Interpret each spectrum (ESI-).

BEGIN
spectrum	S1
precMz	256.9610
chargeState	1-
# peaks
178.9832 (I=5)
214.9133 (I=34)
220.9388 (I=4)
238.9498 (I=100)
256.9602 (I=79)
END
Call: Reads as inorganic or metal-containing ion. tR 803 s. CE 35.

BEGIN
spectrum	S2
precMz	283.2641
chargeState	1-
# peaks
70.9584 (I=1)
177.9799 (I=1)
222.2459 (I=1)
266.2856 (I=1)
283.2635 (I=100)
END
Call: Best ion formula, uncertain: C18H35O2-. tR 803 s. CE 35.

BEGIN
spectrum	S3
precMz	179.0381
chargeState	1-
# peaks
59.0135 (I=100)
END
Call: Best ion formula, uncertain: C6H11O4S-. tR 803 s. CE 35.
Fragment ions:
- m/z 59.0135 C2H3O2- (loss of C4H8O2S)

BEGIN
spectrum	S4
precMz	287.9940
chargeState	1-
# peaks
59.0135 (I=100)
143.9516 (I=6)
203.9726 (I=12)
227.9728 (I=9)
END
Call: Small ions: 59.0135 C2H3O2-. Tentative formulas, best first: C8H8N3O5P2- (score 0.09, explains 95%). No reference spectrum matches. tR 804 s. CE 35.

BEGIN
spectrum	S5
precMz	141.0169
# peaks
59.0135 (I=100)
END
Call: C4H6NaO4-; most likely C4H8O4 as [M+Na-2H]-. No structure assigned. Another ion of the same compound would help confirm this. tR 804 s. CE 35.
Fragment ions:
- m/z 59.0135 C2H3O2- (loss of C2H3NaO2)

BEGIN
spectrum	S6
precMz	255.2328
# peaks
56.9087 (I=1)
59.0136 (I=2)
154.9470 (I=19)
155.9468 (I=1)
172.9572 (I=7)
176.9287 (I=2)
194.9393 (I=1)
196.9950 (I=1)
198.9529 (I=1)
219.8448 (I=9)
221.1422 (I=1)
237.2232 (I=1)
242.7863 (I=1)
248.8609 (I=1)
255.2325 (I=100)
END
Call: Ion formula C16H31O2-; adduct and structure open. tR 804 s. CE 35.

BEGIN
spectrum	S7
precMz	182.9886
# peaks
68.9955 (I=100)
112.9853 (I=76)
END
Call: Ion formula C3HF6O2-; adduct and structure open. Class: Organooxygen compounds. A better scan would help confirm this. tR 804 s. CE 35.
Fragment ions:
- m/z 68.9955 CF3- (loss of C2HF3O2)
- m/z 112.9853 C2F3O2- (loss of CHF3)

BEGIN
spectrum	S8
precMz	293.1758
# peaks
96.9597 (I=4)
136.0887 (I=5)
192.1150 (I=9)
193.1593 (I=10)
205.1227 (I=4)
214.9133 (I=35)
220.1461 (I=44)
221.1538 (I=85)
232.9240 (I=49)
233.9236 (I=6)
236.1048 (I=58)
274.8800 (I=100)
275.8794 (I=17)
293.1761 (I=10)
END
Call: C17H25O4-; most likely C17H26O4 as [M-H]-. No structure assigned. The spectrum may be mixed. tR 805 s. CE 35.

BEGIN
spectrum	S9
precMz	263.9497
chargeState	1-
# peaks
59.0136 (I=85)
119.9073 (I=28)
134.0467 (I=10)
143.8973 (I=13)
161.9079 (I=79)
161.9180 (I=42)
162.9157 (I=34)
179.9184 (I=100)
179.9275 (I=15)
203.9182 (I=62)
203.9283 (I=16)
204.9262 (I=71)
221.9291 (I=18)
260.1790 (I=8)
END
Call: Reads as inorganic or metal-containing ion. tR 805 s. CE 35.

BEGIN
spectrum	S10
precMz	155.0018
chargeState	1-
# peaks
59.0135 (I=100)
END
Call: Best ion formula, uncertain: C3H7O5S-. This spectrum alone may not be enough to confirm it. tR 805 s. CE 35.
Fragment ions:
- m/z 59.0135 C2H3O2- (loss of CH4O3S)
Chance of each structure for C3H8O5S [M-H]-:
- LLQ, O=S(=O)(O)CC(O)CO: 45%
- 2,2-dihydroxypropane-1-sulfonic acid, CC(O)(O)CS(=O)(=O)O: 3%
- none of these: 52%

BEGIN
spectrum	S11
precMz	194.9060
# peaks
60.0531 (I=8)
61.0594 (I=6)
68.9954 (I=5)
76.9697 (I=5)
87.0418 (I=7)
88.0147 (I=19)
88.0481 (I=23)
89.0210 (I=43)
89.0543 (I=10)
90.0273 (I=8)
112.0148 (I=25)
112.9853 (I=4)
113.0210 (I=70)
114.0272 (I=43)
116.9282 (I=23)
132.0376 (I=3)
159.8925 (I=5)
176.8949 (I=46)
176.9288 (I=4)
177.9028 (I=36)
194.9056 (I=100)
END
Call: Reads as metal adduct ion. The spectrum may be mixed. tR 805 s. CE 35.

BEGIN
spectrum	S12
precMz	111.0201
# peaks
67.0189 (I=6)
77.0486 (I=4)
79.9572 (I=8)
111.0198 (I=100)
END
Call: Ion formula C4H3N2O2-; adduct and structure open. A better scan would help confirm this. tR 805 s. CE 35.

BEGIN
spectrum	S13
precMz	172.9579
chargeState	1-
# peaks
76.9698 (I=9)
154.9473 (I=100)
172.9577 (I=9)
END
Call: Reads as inorganic or metal-containing ion. tR 806 s. CE 35.

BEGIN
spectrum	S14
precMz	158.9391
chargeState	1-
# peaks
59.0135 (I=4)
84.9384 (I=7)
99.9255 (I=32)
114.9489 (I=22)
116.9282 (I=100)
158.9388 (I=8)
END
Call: Reads as inorganic or metal-containing ion. tR 806 s. CE 35.

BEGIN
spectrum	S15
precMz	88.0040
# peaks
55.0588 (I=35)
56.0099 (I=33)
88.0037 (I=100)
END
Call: Best ion formula, uncertain: C2H2NO3-. A better scan would help confirm this. tR 806 s. CE 35.

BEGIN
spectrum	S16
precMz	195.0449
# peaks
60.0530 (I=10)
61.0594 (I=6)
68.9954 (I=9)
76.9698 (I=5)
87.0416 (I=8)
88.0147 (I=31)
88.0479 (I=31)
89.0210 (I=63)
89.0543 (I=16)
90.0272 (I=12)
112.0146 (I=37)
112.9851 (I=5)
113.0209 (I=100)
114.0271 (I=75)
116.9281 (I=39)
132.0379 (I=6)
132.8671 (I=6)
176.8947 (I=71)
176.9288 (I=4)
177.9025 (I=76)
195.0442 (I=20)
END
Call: Best ion formula, uncertain: C5H11N2O4S-. This spectrum alone may not be enough to confirm it. Much of the strong signal is not assigned to this ion. tR 806 s. CE 35.

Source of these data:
Organism: Homo sapiens
Instrument: Thermo Orbitrap Fusion Lumos Tribrid
Clinical group: leukemia
Material: pre-infusion CD19 CAR-T cells
Method: HILIC negative mode
Sample: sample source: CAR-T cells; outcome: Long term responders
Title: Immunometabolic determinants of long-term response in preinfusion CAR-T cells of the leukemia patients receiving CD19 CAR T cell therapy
